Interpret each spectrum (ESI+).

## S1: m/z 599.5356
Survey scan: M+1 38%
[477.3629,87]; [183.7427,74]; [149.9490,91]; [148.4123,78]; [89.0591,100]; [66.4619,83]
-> Best ion formula, uncertain: C35H71N2O5+. Another ion of the same compound would help confirm this. Some main peaks are unassigned, so the spectrum may be mixed. Retention time: 994 s. Energy setting: 30.

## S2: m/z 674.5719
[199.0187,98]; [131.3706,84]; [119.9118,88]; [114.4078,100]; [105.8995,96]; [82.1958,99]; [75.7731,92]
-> Composition C42H76NO5+; not identified further. This scan alone may not settle the call. Some main peaks are unassigned, so the spectrum may be mixed. Retention time: 994 s. Energy setting: 30.

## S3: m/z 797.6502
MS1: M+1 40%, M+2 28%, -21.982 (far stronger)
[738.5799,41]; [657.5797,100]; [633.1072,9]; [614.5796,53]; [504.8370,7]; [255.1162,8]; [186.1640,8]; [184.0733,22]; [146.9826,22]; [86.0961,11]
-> Composition C44H91N2NaO6P+; not identified further. Another ion of the same compound would help confirm this. Retention time: 994 s. Energy setting: 30.

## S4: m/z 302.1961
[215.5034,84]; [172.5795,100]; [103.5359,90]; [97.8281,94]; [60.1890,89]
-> Best ion formula, uncertain: C15H28NO5+. This scan alone may not settle the call. Some main peaks are unassigned, so the spectrum may be mixed. The spectrum may be mixed. Retention time: 994 s. Energy setting: 30.

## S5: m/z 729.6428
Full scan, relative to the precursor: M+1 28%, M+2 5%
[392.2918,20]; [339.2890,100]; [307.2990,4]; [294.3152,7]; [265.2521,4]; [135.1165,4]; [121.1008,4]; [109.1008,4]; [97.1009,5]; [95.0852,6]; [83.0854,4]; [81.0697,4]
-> Best ion formula, uncertain: C43H86NO7+. The selected precursor is its M+1 isotope peak. Retention time: 994 s. Energy setting: 30.

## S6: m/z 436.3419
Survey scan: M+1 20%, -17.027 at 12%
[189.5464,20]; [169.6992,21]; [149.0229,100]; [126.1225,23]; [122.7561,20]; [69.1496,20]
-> Composition C26H46NO4+; not identified further. This scan alone may not settle the call. Some main peaks are unassigned, so the spectrum may be mixed. Retention time: 995 s. Energy setting: 30.

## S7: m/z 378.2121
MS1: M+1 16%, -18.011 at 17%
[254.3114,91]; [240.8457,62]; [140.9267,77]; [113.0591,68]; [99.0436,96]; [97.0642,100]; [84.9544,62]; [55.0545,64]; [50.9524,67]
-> Best ion formula, uncertain: C17H32NO8+. Some main peaks are unassigned, so the spectrum may be mixed. Retention time: 995 s. Energy setting: 30.

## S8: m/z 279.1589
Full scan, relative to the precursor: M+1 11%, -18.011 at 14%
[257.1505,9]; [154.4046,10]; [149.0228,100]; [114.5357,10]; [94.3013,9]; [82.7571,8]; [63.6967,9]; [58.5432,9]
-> Likely formula C16H22O4 ([M+H]+, ion C16H23O4+). Class: Benzene and substituted derivatives. This scan alone may not settle the call. Retention time: 995 s. Energy setting: 30.
Candidates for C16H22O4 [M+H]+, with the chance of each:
Dibutyl phthalate, CCCCOC(=O)c1ccccc1C(=O)OCCCC (30%)
Octyl hydrogen phthalate, CCCCCCCCOC(=O)c1ccccc1C(=O)O (4%)
Diisobutyl phthalate, CC(C)COC(=O)c1ccccc1C(=O)OCC(C)C (4%)
none of these (62%)
Peak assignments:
149.0228: C8H5O3+

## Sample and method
Source: Caenorhabditis elegans
Instrument: Thermo Orbitrap ID-X Tribrid
Sample: time: day 1 adult; medium: NGM plates with OP50, 51 mM NaCl; genotype: wild type; method: positive mode lipidomics, C18; material: whole worms (day 1 adults); sample source: C.Elegans tissue
Study: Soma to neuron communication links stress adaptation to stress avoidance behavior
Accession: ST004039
